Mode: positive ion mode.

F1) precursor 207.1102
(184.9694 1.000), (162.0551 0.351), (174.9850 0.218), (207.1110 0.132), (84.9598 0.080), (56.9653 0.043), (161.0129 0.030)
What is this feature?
Best ion formula, uncertain: C9H16N2NaO2+. Another ion of the same compound would help confirm this. Much of the strong signal is not assigned to this ion. Retention 1.3 min.

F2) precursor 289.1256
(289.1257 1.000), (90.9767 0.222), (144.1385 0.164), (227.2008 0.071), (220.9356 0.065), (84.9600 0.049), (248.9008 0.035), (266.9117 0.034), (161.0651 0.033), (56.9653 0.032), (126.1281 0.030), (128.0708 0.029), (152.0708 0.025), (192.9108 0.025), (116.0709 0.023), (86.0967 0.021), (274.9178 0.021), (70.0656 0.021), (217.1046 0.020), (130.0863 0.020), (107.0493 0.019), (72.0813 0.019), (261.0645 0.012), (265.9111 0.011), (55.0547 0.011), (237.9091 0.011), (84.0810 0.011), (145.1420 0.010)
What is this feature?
Best ion formula, uncertain: C11H22NaO7+. Another ion of the same compound would help confirm this. Retention 1.4 min.

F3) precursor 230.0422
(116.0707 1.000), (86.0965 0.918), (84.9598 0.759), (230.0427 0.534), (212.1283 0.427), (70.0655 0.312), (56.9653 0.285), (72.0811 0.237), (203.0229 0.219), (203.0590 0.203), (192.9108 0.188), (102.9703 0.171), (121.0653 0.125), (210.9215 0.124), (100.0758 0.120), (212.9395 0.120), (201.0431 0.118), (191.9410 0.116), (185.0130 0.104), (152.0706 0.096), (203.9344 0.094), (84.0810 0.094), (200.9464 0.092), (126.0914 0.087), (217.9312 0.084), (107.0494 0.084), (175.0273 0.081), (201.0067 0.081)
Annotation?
The ion is C10H9NNaO4+. Another ion of the same compound would help confirm this. Much of the strong signal is not assigned to this ion. Retention 1.4 min.

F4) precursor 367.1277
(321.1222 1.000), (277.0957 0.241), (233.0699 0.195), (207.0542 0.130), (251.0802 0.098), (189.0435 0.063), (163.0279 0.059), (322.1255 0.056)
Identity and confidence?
Ranked ion formulas (unconfirmed): C12H23N4O7S+ (94% of fragment height). Losses from the precursor: CH2O2 to 321.1222. Retention 1.5 min.

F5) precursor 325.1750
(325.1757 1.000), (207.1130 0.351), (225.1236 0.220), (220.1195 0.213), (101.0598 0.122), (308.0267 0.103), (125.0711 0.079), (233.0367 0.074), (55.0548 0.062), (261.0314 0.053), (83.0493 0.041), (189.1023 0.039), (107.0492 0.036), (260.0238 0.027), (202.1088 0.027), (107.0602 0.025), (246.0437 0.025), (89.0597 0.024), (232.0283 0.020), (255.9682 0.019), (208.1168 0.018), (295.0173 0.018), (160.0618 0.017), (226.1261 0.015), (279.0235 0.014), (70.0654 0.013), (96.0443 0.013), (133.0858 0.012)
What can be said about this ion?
Ranked ion formulas (unconfirmed): C16H25N2O5+ (66% of fragment height). Small ions: 125.0711 C6H9N2O+, 107.0602 C6H7N2+, 107.0492 C7H7O+, 101.0598 C5H9O2+, 89.0597 C4H9O2+, 83.0493 C5H7O+, 55.0548 C4H7+. Retention 1.5 min.

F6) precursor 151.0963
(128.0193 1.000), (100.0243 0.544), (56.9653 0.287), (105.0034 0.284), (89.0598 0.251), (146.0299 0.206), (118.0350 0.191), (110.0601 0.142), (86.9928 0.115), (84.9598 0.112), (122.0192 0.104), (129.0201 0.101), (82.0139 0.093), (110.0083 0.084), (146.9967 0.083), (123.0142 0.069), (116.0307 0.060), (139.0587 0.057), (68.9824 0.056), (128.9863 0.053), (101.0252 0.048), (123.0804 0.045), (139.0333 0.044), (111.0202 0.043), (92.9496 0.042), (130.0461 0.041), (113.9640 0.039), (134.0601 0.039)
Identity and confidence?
Ion C6H15O4+, likely [M+H]+ of C6H14O4; structure open. Much of the strong signal is not assigned to this ion. Retention 1.3 min.

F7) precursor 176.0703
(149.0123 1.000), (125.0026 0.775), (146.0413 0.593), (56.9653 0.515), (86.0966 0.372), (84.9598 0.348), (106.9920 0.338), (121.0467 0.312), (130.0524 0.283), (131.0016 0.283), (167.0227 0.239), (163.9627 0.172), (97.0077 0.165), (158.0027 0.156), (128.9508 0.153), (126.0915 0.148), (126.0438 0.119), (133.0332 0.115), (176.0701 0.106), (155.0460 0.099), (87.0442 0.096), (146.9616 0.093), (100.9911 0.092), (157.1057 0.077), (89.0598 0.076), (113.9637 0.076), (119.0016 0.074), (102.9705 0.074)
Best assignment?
Best ion formula, uncertain: C10H10NO2+. Much of the strong signal is not assigned to this ion. Retention 1.6 min.

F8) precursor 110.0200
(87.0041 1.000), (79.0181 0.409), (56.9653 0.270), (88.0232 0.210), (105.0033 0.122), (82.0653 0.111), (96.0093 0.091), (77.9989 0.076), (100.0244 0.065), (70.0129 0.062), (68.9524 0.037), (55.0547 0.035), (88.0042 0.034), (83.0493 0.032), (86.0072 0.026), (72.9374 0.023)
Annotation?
No confident match or formula. Retention 1.4 min.

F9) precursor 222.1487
(222.1490 1.000) [precursor], (122.0965 0.519) [C8H12N+], (176.9808 0.177), (199.9966 0.156), (101.0598 0.119) [C5H9O2+], (55.0547 0.080) [C4H7+], (174.9847 0.078), (84.9598 0.076), (56.9653 0.067), (83.0492 0.041) [C5H7O+], (176.0704 0.040), (194.9912 0.033), (148.1122 0.030) [C10H14N+ (loss of C3H6O2)], (138.0551 0.030) [C7H8NO2+ (loss of C6H12)], (194.1175 0.028) [C11H16NO2+ (loss of C2H4)], (180.1026 0.028) [C10H14NO2+ (loss of C3H6)], (130.0652 0.028), (204.0660 0.027), (82.0652 0.027) [C5H8N+], (158.0604 0.026), (110.0600 0.026) [C6H8NO+], (198.0004 0.024), (123.0553 0.024), (163.1230 0.024), (204.1022 0.024), (86.0963 0.023) [C5H12N+], (123.0997 0.023), (121.0647 0.022) [C8H9O+]
Best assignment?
Best ion formula, uncertain: C13H20NO2+. Estimated probability 0.81. Retention 1.4 min.

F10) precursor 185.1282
(126.0914 1.000) [C7H12NO+ (loss of C2H5NO)], (84.9598 0.670), (126.0550 0.349) [C6H8NO2+ (loss of C3H9N)], (83.0857 0.296) [C6H11+], (185.1283 0.264) [precursor], (102.9703 0.157), (84.0445 0.136) [C4H6NO+], (55.0547 0.136) [C4H7+], (143.9968 0.122), (56.9653 0.108), (125.0598 0.106) [C7H9O2+ (loss of C2H8N2)], (162.0074 0.093), (144.0656 0.086), (174.9848 0.078), (168.1019 0.077) [C9H14NO2+ (loss of NH3)], (166.0860 0.072), (138.0913 0.063) [C8H12NO+ (loss of CH5NO)], (138.1026 0.061), (124.0757 0.059) [C7H10NO+ (loss of C2H7NO)], (110.0601 0.056) [C6H8NO+ (loss of C3H9NO)], (120.9809 0.054), (84.0809 0.050) [C5H10N+], (142.0863 0.046) [C7H12NO2+ (loss of C2H5N)], (158.0602 0.045), (98.0601 0.043) [C5H8NO+ (loss of C4H9NO)], (70.0654 0.043) [C4H8N+], (60.0449 0.040) [C2H6NO+], (125.9862 0.039)
Identity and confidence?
Best ion formula, uncertain: C9H17N2O2+. Another ion of the same compound would help confirm this. Estimated probability 0.81. Retention 1.3 min.

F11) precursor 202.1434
(184.1332 1.000) [C10H18NO2+ (loss of H2O)], (84.9598 0.439), (56.9653 0.247), (156.1747 0.240), (202.1443 0.212) [precursor], (184.9691 0.183), (86.0965 0.182) [C5H12N+], (156.1019 0.156) [C8H14NO2+ (loss of C2H6O)], (156.1384 0.146) [C9H18NO+ (loss of CH2O2)], (175.0276 0.133), (157.0174 0.122), (84.0808 0.118) [C5H10N+], (72.0810 0.116) [C4H10N+], (125.0600 0.112) [C7H9O2+ (loss of C3H11NO)], (178.9766 0.105), (102.9703 0.103), (100.0756 0.102) [C5H10NO+], (193.9458 0.099), (126.0915 0.097) [C7H12NO+ (loss of C3H8O2)], (72.0447 0.093) [C3H6NO+], (102.0914 0.090) [C5H12NO+], (95.0492 0.083) [C6H7O+], (156.0481 0.077), (128.1068 0.071) [C7H14NO+ (loss of C3H6O2)], (121.0648 0.070) [C8H9O+ (loss of C2H11NO2)], (70.0655 0.069) [C4H8N+], (69.0701 0.068) [C5H9+], (174.1852 0.068)
What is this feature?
Ion C10H20NO3+, likely [M+H]+ of C10H19NO3; structure open. Estimated probability 0.85. Retention 1.4 min.

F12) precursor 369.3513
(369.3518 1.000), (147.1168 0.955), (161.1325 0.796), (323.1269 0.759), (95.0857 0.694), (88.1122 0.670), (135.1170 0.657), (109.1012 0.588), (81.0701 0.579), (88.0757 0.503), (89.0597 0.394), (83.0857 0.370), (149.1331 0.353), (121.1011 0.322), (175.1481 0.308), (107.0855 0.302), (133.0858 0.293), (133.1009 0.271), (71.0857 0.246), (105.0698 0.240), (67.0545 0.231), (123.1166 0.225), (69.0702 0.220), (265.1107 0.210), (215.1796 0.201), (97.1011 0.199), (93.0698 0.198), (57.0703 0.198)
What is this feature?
Small ions: 161.1325 C12H17+, 149.1331 C11H17+, 147.1168 C11H15+, 135.1170 C10H15+, 123.1166 C9H15+, 109.1012 C8H13+, 107.0855 C8H11+, 105.0698 C8H9+, 97.1011 C7H13+, 95.0857 C7H11+, 93.0698 C7H9+, 89.0597 C4H9O2+, 88.1122 C5H14N+, 88.0757 C4H10NO+, 83.0857 C6H11+, 81.0701 C6H9+, 71.0857 C5H11+, 69.0702 C5H9+, 67.0545 C5H7+, 57.0703 C4H9+. Often a marker: 89.0597 (polyethylene glycol unit); isomers are possible. Retention 1.4 min.

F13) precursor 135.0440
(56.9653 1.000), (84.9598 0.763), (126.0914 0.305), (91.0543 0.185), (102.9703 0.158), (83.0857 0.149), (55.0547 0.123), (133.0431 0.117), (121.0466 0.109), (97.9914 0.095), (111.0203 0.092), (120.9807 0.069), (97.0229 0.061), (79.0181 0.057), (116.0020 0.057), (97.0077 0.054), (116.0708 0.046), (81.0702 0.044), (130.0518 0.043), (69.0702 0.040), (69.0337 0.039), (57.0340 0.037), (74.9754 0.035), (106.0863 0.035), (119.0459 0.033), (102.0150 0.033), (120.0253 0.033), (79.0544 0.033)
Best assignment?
The ion is C8H7O2+. Another ion of the same compound would help confirm this. Much of the strong signal is not assigned to this ion. Retention 1.5 min.

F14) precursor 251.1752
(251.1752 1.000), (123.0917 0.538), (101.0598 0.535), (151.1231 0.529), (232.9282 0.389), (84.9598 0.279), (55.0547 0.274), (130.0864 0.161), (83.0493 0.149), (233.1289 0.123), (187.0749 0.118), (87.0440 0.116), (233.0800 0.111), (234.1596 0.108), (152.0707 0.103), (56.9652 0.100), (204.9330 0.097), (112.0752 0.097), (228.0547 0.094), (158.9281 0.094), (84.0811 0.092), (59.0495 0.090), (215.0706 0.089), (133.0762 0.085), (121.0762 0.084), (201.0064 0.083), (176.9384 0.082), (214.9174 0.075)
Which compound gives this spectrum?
Ranked ion formulas (unconfirmed): C14H23N2O2+ (56% of fragment height). Small ions: 152.0707 C8H10NO2+, 151.1231 C9H15N2+, 130.0864 C6H12NO2+, 123.0917 C7H11N2+, 121.0762 C7H9N2+, 101.0598 C5H9O2+, 87.0440 C4H7O2+, 84.0811 C5H10N+, 83.0493 C5H7O+, 59.0495 C3H7O+, 55.0547 C4H7+. Often a marker: 84.0811 (lysine or pipecolate immonium); isomers are possible. Retention 1.3 min.

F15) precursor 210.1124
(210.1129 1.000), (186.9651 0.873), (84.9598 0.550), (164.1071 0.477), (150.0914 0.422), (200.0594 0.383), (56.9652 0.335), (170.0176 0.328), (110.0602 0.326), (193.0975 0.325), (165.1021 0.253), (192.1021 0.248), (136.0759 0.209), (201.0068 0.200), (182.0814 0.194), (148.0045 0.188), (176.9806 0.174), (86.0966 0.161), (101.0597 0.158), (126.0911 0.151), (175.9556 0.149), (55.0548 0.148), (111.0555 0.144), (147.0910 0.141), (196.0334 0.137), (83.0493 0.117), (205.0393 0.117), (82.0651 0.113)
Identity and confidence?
Ion C11H16NO3+, likely [M+H]+ of C11H15NO3; structure open. Retention 1.6 min.

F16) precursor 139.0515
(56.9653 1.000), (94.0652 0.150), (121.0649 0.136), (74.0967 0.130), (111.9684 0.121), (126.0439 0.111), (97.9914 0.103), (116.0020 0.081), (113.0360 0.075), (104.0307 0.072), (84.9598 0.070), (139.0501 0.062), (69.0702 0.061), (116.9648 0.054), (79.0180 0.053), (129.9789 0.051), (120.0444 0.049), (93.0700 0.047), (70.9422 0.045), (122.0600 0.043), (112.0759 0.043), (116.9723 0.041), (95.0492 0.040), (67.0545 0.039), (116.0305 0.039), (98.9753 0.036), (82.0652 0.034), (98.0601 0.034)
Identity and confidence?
Small ions: 79.0180 C5H3O+. Retention 1.4 min.

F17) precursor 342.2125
(103.0390 1.000) [C4H7O3+], (89.0598 0.694) [C4H9O2+], (297.1541 0.625) [C12H25O8+ (loss of C2H7N)], (133.0860 0.368), (87.0442 0.234) [C4H7O2+], (131.0703 0.233) [C6H11O3+], (177.1124 0.185) [C8H17O4+], (251.1487 0.154) [C11H23O6+ (loss of C3H9NO2)], (175.0966 0.143) [C8H15O4+], (147.0653 0.125) [C6H11O4+], (279.1436 0.118) [C12H23O7+ (loss of C2H9NO)], (269.1593 0.103) [C11H25O7+ (loss of C3H7NO)], (191.0914 0.103), (163.0967 0.099) [C7H15O4+], (103.0754 0.059) [C5H11O2+], (172.0971 0.057) [C8H14NO3+], (342.2151 0.053) [precursor], (59.0495 0.048) [C3H7O+], (165.1126 0.044) [C7H17O4+], (235.1180 0.039), (126.0914 0.036), (207.1234 0.032), (195.1221 0.029), (104.0425 0.028), (121.0855 0.028), (298.1567 0.027), (314.8821 0.021), (107.0705 0.021)
Which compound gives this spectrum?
Tentatively CCOC(=O)COCCOCCOCCOCCOCCO or a related isomer (C14H28O8, [M+NH4]+). Estimated probability 0.51. Retention 1.6 min.
Ranked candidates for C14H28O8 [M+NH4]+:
  CCOC(=O)COCCOCCOCCOCCOCCO 0.42
  other 0.58

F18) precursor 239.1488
(89.0598 1.000) [C4H9O2+ (*CCOCCO)], (133.0861 0.383), (217.0387 0.201), (84.9598 0.101), (199.0279 0.086), (235.0484 0.069), (107.0493 0.064) [C7H7O+], (239.1473 0.061) [precursor], (194.0818 0.049), (56.9653 0.048), (234.9621 0.042), (132.1022 0.039), (86.0966 0.035), (216.9505 0.033), (151.0966 0.032), (177.1125 0.032), (55.0548 0.031), (107.0701 0.029), (195.1230 0.027), (234.0652 0.026), (222.0765 0.025), (87.0442 0.024), (126.0917 0.024), (216.0540 0.024), (101.0597 0.023), (215.9203 0.022), (230.0697 0.021), (173.0482 0.021)
What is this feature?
Likely pentaethylene glycol, OCCOCCOCCOCCOCCO (C10H22O6, [M+H]+). Likely class: Organooxygen compounds. Estimated probability 0.82. Retention 1.5 min.
Ranked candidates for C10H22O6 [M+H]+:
  pentaethylene glycol, OCCOCCOCCOCCOCCO 0.82
  other 0.18

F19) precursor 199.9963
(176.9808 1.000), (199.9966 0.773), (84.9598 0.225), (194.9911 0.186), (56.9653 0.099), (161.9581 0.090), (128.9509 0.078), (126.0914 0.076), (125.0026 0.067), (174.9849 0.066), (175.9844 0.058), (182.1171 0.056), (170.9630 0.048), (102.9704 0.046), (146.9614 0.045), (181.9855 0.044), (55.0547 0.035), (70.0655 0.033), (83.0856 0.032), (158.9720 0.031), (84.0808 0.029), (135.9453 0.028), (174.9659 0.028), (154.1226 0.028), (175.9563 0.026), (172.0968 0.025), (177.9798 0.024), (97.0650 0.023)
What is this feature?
Reads as inorganic or metal-containing ion. Estimated probability 0.80. Retention 1.5 min.

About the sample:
Organism: Homo sapiens
Instrument: Q Exactive
Study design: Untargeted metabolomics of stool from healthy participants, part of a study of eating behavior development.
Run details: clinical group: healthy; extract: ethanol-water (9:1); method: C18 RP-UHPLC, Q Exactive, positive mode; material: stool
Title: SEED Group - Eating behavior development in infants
